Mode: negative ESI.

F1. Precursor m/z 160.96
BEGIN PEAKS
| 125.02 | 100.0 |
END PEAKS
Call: Ion formula C6H3Cl2O-; adduct and structure open. May be an in-source fragment. Eluted at 3373 s. Collision energy 35.

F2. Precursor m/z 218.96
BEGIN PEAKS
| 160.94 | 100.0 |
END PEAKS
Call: Ion formula probably C8H5Cl2O3-. This scan alone may not settle the call. Eluted at 3375 s. Collision energy 35.

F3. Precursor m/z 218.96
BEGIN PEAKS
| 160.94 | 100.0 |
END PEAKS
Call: Ion formula probably C8H5Cl2O3-. This scan alone may not settle the call. Eluted at 3377 s. Collision energy 35.

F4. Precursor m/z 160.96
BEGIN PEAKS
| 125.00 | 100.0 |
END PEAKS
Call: Ion formula C6H3Cl2O-; adduct and structure open. May be an in-source fragment. Eluted at 3377 s. Collision energy 35.

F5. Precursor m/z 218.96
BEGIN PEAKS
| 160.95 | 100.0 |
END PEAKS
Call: Ion formula probably C8H5Cl2O3-. This scan alone may not settle the call. Eluted at 3378 s. Collision energy 35.

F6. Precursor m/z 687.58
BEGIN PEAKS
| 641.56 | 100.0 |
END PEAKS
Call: Likely inorganic or metal-containing ion. This scan alone may not settle the call. Eluted at 3379 s. Collision energy 35.

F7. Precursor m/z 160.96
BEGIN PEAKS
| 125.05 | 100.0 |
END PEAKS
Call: Ion formula C6H3Cl2O-; adduct and structure open. This scan alone may not settle the call. Eluted at 3379 s. Collision energy 35.

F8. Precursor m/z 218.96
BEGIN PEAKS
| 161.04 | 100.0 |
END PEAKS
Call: Ion formula probably C8H5Cl2O3-. This scan alone may not settle the call. Eluted at 3380 s. Collision energy 35.

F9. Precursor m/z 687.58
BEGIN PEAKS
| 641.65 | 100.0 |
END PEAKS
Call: Likely inorganic or metal-containing ion. This scan alone may not settle the call. Eluted at 3381 s. Collision energy 35.

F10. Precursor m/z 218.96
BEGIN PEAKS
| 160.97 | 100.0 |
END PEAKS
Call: Ion formula probably C8H5Cl2O3-. This scan alone may not settle the call. Eluted at 3382 s. Collision energy 35.

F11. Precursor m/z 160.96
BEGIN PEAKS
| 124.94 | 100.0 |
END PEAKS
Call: Ion formula C6H3Cl2O-; adduct and structure open. This scan alone may not settle the call. Eluted at 3383 s. Collision energy 35.

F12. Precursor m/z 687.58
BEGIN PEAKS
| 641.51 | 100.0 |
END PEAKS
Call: Likely inorganic or metal-containing ion. This scan alone may not settle the call. Eluted at 3383 s. Collision energy 35.

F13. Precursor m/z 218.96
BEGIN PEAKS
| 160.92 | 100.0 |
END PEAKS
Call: Ion formula probably C8H5Cl2O3-. This scan alone may not settle the call. Eluted at 3384 s. Collision energy 35.

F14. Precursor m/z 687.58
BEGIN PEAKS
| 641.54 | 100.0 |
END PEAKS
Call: Likely inorganic or metal-containing ion. This scan alone may not settle the call. Eluted at 3385 s. Collision energy 35.

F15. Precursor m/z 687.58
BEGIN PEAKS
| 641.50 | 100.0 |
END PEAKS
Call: Likely inorganic or metal-containing ion. This scan alone may not settle the call. Eluted at 3386 s. Collision energy 35.

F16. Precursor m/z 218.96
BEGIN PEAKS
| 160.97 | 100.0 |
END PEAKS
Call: Ion formula probably C8H5Cl2O3-. Eluted at 3386 s. Collision energy 35.

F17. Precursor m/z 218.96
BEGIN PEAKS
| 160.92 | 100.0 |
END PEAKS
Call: Ion formula probably C8H5Cl2O3-. This scan alone may not settle the call. Eluted at 3388 s. Collision energy 35.

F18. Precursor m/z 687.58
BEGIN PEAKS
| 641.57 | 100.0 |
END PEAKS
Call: Likely inorganic or metal-containing ion. This scan alone may not settle the call. Eluted at 3388 s. Collision energy 35.

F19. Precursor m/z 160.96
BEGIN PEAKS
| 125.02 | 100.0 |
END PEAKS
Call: Ion formula C6H3Cl2O-; adduct and structure open. This scan alone may not settle the call. Eluted at 3389 s. Collision energy 35.

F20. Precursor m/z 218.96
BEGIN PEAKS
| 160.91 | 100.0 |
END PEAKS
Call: Ion formula probably C8H5Cl2O3-. This scan alone may not settle the call. Eluted at 3390 s. Collision energy 35.

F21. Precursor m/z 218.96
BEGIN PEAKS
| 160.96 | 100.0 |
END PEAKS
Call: Ion formula C8H5Cl2O3-; adduct and structure open. Eluted at 3391 s. Collision energy 35.

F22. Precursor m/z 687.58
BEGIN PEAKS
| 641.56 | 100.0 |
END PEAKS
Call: Likely inorganic or metal-containing ion. This scan alone may not settle the call. Eluted at 3391 s. Collision energy 35.

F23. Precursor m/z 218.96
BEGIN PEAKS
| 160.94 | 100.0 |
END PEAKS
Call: Ion formula C8H5Cl2O3-; adduct and structure open. This scan alone may not settle the call. Eluted at 3393 s. Collision energy 35.

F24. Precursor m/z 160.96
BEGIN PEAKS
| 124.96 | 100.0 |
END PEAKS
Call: Ion formula C6H3Cl2O-; adduct and structure open. This scan alone may not settle the call. Eluted at 3394 s. Collision energy 35.

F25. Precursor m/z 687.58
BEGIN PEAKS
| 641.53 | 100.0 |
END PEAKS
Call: Likely inorganic or metal-containing ion. This scan alone may not settle the call. Eluted at 3394 s. Collision energy 35.

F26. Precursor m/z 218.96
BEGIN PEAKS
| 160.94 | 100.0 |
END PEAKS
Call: Ion formula C8H5Cl2O3-; adduct and structure open. This scan alone may not settle the call. Eluted at 3395 s. Collision energy 35.

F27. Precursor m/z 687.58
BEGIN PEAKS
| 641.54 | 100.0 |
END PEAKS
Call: Likely inorganic or metal-containing ion. This scan alone may not settle the call. Eluted at 3396 s. Collision energy 35.

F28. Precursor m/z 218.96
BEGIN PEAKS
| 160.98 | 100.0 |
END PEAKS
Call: Ion formula probably C8H5Cl2O3-. This scan alone may not settle the call. Eluted at 3397 s. Collision energy 35.

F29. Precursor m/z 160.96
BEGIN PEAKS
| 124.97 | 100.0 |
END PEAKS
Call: Ion formula C6H3Cl2O-; adduct and structure open. This scan alone may not settle the call. Eluted at 3397 s. Collision energy 35.

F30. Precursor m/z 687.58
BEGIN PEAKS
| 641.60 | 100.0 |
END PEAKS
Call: Likely inorganic or metal-containing ion. This scan alone may not settle the call. Eluted at 3397 s. Collision energy 35.

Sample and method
Listed for the study as a whole: Jatropha curcas, blank sample
MS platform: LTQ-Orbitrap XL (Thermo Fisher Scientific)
Run details: tissue: fruit; isolate: KDRI2022_SE15_JC0002; dev stage: stage 2
Title: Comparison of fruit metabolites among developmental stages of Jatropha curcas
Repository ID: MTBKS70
